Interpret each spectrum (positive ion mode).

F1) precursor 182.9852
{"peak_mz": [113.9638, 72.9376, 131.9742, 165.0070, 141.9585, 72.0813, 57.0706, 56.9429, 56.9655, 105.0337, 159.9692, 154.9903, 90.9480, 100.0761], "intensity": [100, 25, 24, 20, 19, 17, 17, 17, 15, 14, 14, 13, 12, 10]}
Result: Probably not a sample metabolite as such: iron adduct ion, FeC5H7N2O2+. (p = 0.82). RT = 5.5 min

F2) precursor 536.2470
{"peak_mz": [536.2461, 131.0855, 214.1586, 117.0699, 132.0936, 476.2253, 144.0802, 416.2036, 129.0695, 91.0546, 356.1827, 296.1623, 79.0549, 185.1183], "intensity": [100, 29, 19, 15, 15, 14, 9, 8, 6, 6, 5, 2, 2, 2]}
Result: Losses from the precursor: C2H4O2 to 476.2253, C6H12O6 to 356.1827. Small ions: 131.0855 C10H11+, 129.0695 C10H9+, 117.0699 C9H9+, 91.0546 C7H7+, 79.0549 C6H7+. Commonly read as 91.0546 (benzyl or tropylium), though other structures fit. Ranked ion formulas (unconfirmed): C25H39NNaO10+ (97% of fragment height). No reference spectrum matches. RT = 5.5 min

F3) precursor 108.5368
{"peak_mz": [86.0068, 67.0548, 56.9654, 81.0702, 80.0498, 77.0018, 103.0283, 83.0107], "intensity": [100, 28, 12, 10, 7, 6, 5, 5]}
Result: Formula: undetermined. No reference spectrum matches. RT = 5.6 min

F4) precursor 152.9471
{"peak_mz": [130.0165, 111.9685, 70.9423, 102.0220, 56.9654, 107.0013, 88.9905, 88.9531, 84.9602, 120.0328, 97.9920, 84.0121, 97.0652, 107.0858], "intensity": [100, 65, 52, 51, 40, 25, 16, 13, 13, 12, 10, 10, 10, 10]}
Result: Formula: undetermined. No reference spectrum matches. RT = 5.6 min

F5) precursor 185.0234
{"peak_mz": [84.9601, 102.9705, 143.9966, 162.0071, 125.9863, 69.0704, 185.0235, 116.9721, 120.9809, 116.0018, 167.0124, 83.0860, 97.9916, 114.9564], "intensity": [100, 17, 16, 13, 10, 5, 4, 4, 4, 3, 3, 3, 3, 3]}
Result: Probably not a sample metabolite as such: calcium adduct ion, CaC5H9N2O3+. (p = 0.93). RT = 5.6 min

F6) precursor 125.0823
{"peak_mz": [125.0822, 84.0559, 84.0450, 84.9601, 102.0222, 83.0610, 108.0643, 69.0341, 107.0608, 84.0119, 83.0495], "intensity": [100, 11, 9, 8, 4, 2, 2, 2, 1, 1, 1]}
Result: Small ions: 84.0450 C4H6NO+, 83.0610 C4H7N2+, 69.0341 C4H5O+. Commonly read as 84.0450 (glutamate or glutamine fragment), though other structures fit. Formula: undetermined. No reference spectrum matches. RT = 5.6 min

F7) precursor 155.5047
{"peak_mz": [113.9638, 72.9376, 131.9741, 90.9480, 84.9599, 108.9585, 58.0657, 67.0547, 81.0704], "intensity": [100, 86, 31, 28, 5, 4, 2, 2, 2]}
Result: Likely inorganic or metal-containing ion. (p = 0.80). RT = 5.6 min

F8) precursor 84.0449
{"peak_mz": [84.0448, 56.0502, 56.9885], "intensity": [100, 19, 1], "annotation": ["C4H6NO+ precursor", "C3H6N+", ""]}
Result: Likely formula C4H5NO ([M+H]+, ion C4H6NO+). This scan alone may not settle the call. (p = 0.75). RT = 5.6 min

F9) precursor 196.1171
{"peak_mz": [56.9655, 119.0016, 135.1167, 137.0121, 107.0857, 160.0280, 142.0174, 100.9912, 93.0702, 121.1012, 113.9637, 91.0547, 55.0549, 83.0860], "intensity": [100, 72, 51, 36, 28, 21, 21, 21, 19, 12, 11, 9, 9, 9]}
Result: Small ions: 135.1167 C10H15+, 121.1012 C9H13+, 107.0857 C8H11+, 93.0702 C7H9+, 91.0547 C7H7+, 83.0860 C6H11+, 55.0549 C4H7+. Formula: undetermined. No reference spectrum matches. RT = 5.6 min

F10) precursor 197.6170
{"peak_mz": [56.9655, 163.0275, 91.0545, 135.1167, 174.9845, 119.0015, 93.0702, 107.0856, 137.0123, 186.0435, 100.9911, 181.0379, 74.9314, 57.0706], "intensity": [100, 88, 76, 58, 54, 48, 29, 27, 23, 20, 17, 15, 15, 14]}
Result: Formula: undetermined. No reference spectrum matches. RT = 5.6 min

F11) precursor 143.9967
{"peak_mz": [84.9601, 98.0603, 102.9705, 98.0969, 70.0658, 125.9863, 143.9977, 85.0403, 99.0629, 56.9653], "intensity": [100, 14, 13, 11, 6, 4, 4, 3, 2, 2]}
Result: Likely inorganic or metal-containing ion. This scan alone may not settle the call. (p = 0.78). RT = 5.7 min

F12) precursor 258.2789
{"peak_mz": [258.2787, 234.9513, 58.0657, 76.0762, 57.0705, 84.9599, 234.9301, 71.0860, 240.2680, 72.0813], "intensity": [100, 16, 16, 7, 7, 3, 2, 2, 2, 2], "annotation": ["C16H36NO+ precursor", "", "C3H8N+", "C3H10NO+", "C4H9+", "", "", "C5H11+", "C16H34N+", "C4H10N+"]}
Result: Likely formula C16H35NO ([M+H]+, ion C16H36NO+). (p = 0.93). RT = 5.7 min.
Possible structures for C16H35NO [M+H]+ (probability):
- 2-[methyl(tridecyl)amino]ethanol, CCCCCCCCCCCCCN(C)CCO, p=18%
- other, p=82%

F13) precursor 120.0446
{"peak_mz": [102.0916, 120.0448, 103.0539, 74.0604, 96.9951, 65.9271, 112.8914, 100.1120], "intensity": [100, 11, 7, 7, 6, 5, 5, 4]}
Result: Formula: undetermined. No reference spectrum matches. RT = 5.7 min

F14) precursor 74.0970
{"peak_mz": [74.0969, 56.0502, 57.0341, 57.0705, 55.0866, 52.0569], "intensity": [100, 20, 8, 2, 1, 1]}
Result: Best ion formula, uncertain: C4H12N+. RT = 5.7 min

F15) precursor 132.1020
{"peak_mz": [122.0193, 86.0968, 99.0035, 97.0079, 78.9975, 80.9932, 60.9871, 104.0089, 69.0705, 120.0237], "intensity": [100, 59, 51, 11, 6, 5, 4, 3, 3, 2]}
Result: The ion is C6H14NO2+. Some main peaks are unassigned, so the spectrum may be mixed. RT = 5.7 min

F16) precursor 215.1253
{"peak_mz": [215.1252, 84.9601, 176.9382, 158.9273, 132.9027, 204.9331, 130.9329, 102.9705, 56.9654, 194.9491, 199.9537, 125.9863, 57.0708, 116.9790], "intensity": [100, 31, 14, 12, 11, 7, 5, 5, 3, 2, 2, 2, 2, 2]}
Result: Likely inorganic or metal-containing ion. (p = 0.80). RT = 5.7 min

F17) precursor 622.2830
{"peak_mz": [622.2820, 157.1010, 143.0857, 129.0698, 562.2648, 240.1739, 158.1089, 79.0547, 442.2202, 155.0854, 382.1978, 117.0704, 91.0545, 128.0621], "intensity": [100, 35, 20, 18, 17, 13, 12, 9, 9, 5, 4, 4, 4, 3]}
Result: Losses from the precursor: C2H4O2 to 562.2648, C6H12O6 to 442.2202. Small ions: 157.1010 C12H13+, 155.0854 C12H11+, 143.0857 C11H11+, 129.0698 C10H9+, 117.0704 C9H9+, 91.0545 C7H7+, 79.0547 C6H7+. Ranked ion formulas (unconfirmed): C24H49NO15P+ (100% of fragment height). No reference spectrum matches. RT = 5.8 min

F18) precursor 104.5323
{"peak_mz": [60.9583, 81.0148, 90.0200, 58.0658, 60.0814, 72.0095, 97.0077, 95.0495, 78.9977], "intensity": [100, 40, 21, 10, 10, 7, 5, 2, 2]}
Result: Formula: undetermined. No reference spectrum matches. RT = 5.8 min

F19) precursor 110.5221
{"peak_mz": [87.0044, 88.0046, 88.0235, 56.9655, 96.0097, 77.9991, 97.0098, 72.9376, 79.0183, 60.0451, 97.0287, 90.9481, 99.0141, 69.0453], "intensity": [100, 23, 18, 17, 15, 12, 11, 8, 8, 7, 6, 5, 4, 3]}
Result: Formula: undetermined. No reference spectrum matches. RT = 5.8 min

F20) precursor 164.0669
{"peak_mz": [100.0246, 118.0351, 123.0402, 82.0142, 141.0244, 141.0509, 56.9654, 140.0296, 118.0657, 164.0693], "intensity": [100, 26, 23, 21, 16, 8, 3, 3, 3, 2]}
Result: Probably not a sample metabolite as such: magnesium adduct ion, MgC6H10N3O+. (p = 0.56). RT = 5.8 min

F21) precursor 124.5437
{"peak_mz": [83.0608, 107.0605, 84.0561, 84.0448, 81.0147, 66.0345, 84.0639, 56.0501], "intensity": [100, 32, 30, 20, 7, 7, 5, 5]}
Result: Formula: undetermined. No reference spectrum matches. RT = 5.8 min

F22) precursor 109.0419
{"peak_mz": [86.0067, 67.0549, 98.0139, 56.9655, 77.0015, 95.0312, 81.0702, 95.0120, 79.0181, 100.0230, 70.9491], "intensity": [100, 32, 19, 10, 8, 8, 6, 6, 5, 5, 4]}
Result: Small ions: 79.0181 C5H3O+. Formula: undetermined. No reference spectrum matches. RT = 5.8 min

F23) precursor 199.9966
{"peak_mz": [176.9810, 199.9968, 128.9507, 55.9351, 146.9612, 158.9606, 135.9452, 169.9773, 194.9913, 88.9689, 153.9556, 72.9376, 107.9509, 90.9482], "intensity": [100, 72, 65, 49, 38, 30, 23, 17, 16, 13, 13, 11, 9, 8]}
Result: Likely inorganic or metal-containing ion. (p = 0.80). RT = 5.8 min

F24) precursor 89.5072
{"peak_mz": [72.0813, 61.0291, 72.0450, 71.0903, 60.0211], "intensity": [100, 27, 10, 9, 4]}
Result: Formula: undetermined. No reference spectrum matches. RT = 5.9 min

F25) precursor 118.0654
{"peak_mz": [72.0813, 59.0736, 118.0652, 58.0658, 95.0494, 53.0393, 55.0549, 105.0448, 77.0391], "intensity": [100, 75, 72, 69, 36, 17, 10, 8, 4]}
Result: The ion is C8H8N+. RT = 5.9 min

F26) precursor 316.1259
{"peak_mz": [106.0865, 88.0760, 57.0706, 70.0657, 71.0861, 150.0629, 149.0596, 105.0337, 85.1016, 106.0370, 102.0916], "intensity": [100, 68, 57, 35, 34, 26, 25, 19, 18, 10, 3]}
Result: Small ions: 106.0865 C4H12NO2+, 88.0760 C4H10NO+, 85.1016 C6H13+, 71.0861 C5H11+, 70.0657 C4H8N+, 57.0706 C4H9+. Commonly read as 70.0657 (proline immonium), though other structures fit. Formula: undetermined. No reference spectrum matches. RT = 5.9 min

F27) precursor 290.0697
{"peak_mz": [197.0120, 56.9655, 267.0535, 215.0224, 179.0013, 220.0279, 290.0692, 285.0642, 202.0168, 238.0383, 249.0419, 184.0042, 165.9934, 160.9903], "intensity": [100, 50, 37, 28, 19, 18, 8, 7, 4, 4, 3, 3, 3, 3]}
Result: Probably not a sample metabolite as such: calcium adduct ion, CaC13H16NO4+. (p = 0.84). RT = 5.9 min

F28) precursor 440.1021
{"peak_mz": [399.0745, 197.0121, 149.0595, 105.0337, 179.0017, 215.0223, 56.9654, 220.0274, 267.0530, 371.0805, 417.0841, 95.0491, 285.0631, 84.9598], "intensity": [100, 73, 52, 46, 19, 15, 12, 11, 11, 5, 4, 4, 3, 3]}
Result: Ranked ion formulas (unconfirmed): C19H22NO9S+ (86% of fragment height). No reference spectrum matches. RT = 5.9 min

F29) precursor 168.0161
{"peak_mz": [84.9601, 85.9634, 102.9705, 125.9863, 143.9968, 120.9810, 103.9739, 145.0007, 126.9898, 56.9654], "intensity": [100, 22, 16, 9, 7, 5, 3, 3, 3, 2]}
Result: Likely inorganic or metal-containing ion. (p = 0.80). RT = 5.9 min

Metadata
Acquired on: Q Exactive Plus
This injection: run type: blank; method: C18 reverse phase, positive mode, Q Exactive Plus
Data set: Universtiy of Oklahoma USA soils 2019
Repository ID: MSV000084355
